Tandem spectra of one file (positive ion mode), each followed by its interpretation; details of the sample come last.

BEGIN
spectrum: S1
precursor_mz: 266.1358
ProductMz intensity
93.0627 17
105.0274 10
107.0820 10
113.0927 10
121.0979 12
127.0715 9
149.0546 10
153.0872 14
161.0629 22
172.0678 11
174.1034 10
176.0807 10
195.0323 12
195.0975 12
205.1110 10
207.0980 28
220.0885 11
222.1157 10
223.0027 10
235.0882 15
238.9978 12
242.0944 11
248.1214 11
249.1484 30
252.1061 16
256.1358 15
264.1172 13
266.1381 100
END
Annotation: Ion formula probably C12H21NNaO4+. This ion alone may not settle the call. Observed at 3.1 min.

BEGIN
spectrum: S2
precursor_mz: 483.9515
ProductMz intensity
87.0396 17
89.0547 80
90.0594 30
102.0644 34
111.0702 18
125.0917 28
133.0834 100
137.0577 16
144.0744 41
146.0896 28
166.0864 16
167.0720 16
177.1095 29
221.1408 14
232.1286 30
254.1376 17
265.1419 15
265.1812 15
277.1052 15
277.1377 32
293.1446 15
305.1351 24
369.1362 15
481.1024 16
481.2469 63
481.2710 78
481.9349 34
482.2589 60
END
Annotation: Low-mass fragments fit 144.0744 C5H10N3O2+, 102.0644 C3H8N3O+. Observed at 3.1 min.

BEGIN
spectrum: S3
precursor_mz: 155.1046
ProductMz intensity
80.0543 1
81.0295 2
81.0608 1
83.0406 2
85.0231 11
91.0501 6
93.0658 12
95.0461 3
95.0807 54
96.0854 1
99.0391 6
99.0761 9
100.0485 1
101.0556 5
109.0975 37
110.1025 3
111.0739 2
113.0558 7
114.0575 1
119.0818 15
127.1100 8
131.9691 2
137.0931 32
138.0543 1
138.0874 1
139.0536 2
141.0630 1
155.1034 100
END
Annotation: Losses from the precursor: H2O to 137.0931, CO to 127.1100. Observed at 3.1 min.

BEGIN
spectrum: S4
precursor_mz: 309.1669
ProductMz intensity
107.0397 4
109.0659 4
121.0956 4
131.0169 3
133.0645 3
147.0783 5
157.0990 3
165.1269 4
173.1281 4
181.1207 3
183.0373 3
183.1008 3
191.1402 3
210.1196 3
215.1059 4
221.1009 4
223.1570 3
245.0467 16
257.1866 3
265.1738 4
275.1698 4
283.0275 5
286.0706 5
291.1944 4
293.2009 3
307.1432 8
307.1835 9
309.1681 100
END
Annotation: Ion formula probably C17H25O5+. This spectrum alone may not be enough to confirm it. Observed at 3.1 min.

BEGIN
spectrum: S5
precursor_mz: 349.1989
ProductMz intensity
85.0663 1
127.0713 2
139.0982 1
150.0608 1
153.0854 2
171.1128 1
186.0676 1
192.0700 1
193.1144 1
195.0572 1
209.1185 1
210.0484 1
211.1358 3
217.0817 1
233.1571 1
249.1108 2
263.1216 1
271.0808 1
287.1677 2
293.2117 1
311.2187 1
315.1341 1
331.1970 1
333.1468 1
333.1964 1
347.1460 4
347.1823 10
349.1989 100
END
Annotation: Ion formula C20H29O5+; adduct and structure open. This scan alone may not settle the call. Observed at 3.1 min.

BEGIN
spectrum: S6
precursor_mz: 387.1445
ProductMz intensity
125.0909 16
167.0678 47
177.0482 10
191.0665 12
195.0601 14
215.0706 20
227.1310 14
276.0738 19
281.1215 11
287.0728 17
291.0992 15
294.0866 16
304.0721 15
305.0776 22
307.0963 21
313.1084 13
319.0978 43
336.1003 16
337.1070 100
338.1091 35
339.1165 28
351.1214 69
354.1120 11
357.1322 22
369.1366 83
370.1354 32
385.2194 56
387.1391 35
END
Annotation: Ion C21H23O7+, likely [M+H]+ of C21H22O7; structure open. (p = 0.82). Observed at 3.1 min.
Candidates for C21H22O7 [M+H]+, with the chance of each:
0.35 COc1cc(C2Oc3c(OC)cc(C=CC=O)cc3C2CO)cc(OC)c1O
0.65 other
Peak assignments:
167.0678 = C9H11O3+
215.0706 = C13H11O3+
291.0992 = C19H15O3+ (loss of C2H8O4)
305.0776 = C19H13O4+ (loss of C2H10O3)
307.0963 = C19H15O4+ (loss of C2H8O3)
313.1084 = C18H17O5+ (loss of C3H6O2)
319.0978 = C20H15O4+ (loss of CH8O3)
337.1070 = C20H17O5+ (loss of CH6O2)
351.1214 = C21H19O5+ (loss of 2 H2O)
357.1322 = C20H21O6+ (loss of CH2O)
387.1391 = precursor

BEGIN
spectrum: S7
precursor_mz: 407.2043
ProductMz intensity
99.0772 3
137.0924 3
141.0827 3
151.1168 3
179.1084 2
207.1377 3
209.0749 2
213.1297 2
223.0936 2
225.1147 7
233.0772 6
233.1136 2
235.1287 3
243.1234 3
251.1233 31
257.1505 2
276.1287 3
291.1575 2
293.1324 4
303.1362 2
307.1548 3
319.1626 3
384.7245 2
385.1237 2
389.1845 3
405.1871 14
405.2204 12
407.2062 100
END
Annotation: Ion formula probably C22H31O7+. This scan alone may not settle the call. Observed at 3.1 min.

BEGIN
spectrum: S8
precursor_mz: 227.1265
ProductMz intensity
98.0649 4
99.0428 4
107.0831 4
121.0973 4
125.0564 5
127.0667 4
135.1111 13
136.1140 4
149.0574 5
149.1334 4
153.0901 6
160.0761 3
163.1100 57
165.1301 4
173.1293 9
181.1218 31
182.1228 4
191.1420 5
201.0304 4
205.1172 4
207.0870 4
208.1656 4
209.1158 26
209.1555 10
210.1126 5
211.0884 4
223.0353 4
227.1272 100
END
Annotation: Ion formula probably C12H19O4+. May be an in-source fragment. (p = 0.89). Observed at 3.1 min.
Peak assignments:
99.0428 = C5H7O2+
149.0574 = C9H9O2+ (loss of C3H10O2)
149.1334 = C11H17+ (loss of CH2O4)
153.0901 = C9H13O2+ (loss of C3H6O2)
163.1100 = C11H15O+ (loss of CH2O2 + H2O)
181.1218 = C11H17O2+ (loss of CH2O2)
209.1158 = C12H17O3+ (loss of H2O)
227.1272 = precursor

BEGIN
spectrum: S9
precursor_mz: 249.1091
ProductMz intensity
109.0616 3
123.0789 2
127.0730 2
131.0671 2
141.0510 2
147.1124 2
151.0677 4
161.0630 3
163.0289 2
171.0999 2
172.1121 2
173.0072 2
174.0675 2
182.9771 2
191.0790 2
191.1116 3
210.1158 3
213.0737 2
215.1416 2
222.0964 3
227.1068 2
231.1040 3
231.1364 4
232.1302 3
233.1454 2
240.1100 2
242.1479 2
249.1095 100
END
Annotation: Ion formula C12H18NaO4+; adduct and structure open. This ion alone may not settle the call. Observed at 3.2 min.

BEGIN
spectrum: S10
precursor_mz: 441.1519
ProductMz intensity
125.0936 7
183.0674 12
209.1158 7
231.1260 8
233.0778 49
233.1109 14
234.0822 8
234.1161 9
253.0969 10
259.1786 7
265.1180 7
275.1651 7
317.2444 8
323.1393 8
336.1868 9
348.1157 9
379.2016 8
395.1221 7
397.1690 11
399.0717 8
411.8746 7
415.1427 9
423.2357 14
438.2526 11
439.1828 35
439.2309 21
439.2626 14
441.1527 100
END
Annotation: Ion formula probably C22H26NaO8+. This scan alone may not settle the call. Observed at 3.2 min.

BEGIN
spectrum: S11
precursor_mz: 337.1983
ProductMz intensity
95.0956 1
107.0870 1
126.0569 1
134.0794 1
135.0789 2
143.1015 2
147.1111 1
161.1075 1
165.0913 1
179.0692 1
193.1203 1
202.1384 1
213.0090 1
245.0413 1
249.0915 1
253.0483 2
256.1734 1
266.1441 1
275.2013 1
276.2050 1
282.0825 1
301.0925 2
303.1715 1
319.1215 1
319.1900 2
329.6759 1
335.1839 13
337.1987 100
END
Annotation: Low-mass fragments fit 147.1111 C6H15N2O2+, 134.0794 C5H12NO3+. Observed at 3.2 min.

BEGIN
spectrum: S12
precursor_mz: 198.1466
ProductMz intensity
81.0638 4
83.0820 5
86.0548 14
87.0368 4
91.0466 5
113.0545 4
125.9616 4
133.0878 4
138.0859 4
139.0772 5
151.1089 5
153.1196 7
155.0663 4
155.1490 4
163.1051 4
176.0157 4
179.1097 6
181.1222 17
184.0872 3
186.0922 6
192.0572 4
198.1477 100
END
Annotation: Ion formula C11H20NO2+; adduct and structure open. This scan alone may not settle the call. Observed at 3.2 min.

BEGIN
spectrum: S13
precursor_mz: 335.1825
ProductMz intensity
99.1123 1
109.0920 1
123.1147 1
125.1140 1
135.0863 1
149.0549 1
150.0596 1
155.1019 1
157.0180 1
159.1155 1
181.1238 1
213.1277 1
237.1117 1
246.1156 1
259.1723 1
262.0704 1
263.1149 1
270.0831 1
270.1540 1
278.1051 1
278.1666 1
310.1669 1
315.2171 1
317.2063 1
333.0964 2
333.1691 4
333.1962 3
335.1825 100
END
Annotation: Ion formula probably C17H28NaO5+. This ion alone may not settle the call. Observed at 3.2 min.

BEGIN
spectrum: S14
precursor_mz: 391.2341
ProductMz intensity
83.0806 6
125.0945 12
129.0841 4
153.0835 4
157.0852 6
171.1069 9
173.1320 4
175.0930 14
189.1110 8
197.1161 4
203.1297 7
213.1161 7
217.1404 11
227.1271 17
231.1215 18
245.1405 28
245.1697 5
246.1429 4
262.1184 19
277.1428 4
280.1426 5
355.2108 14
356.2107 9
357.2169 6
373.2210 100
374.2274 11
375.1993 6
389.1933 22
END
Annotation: Ion formula probably C19H35O8+. Observed at 3.3 min.
Peak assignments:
125.0945 = C8H13O+
157.0852 = C8H13O3+
173.1320 = C13H17+
189.1110 = C9H17O4+
197.1161 = C11H17O3+
217.1404 = C11H21O4+
227.1271 = C12H19O4+
231.1215 = C11H19O5+
277.1428 = C16H21O4+
355.2108 = C19H31O6+ (loss of 2 H2O)
373.2210 = C19H33O7+ (loss of H2O)
375.1993 = C18H31O8+ (loss of CH4)

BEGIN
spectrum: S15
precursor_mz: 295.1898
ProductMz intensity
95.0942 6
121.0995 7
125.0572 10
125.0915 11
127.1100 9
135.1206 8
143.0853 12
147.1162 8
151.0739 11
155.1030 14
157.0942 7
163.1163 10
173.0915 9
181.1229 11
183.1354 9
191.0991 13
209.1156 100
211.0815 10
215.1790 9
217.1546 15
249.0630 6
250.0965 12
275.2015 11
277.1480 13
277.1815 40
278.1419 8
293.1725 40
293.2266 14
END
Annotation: Ion formula probably C17H27O4+. (p = 0.63). Observed at 3.3 min.
Peak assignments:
121.0995 = C9H13+
127.1100 = C8H15O+
143.0853 = C11H11+
147.1162 = C11H15+
151.0739 = C9H11O2+
181.1229 = C11H17O2+
183.1354 = C11H19O2+
209.1156 = C12H17O3+ (loss of C5H10O)
215.1790 = C16H23+ (loss of CH4O4)
277.1815 = C17H25O3+ (loss of H2O)

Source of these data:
Source: Homo sapiens
MS platform: maXis
Clinical group: healthy
Material: skin
Dataset: DrugMetabolism
Tags: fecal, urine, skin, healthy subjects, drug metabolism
